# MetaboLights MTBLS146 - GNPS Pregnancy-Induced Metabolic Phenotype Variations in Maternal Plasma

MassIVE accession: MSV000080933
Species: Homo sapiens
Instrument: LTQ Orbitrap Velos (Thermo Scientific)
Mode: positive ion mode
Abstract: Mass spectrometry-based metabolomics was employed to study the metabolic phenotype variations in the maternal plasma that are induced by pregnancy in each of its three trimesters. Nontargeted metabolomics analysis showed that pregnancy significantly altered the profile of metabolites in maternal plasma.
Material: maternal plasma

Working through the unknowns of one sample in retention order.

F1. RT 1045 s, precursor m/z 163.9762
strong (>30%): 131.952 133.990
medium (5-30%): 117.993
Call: Reads as inorganic or metal-containing ion. This scan alone may not settle the call. Estimated probability 0.64.

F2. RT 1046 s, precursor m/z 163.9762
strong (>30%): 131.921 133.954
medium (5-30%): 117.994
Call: Reads as inorganic or metal-containing ion. This scan alone may not settle the call. Estimated probability 0.74.

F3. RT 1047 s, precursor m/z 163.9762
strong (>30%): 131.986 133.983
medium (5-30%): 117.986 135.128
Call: Reads as nickel adduct ion (NiC7H6O+). This scan alone may not settle the call. Estimated probability 0.63.

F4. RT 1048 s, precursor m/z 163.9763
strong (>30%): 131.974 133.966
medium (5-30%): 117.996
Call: Reads as inorganic or metal-containing ion. This scan alone may not settle the call. Estimated probability 0.75.

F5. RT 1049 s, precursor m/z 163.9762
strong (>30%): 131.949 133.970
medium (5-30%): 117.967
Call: Reads as inorganic or metal-containing ion. This scan alone may not settle the call. Estimated probability 0.71.

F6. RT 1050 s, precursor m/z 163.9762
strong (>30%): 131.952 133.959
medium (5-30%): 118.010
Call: Reads as inorganic or metal-containing ion. This scan alone may not settle the call. Estimated probability 0.73.

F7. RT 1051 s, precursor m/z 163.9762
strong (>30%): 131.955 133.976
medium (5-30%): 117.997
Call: Reads as inorganic or metal-containing ion. This scan alone may not settle the call. Estimated probability 0.68.

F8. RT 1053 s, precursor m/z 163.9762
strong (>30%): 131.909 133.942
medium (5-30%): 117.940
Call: Reads as inorganic or metal-containing ion. This scan alone may not settle the call. Estimated probability 0.67.
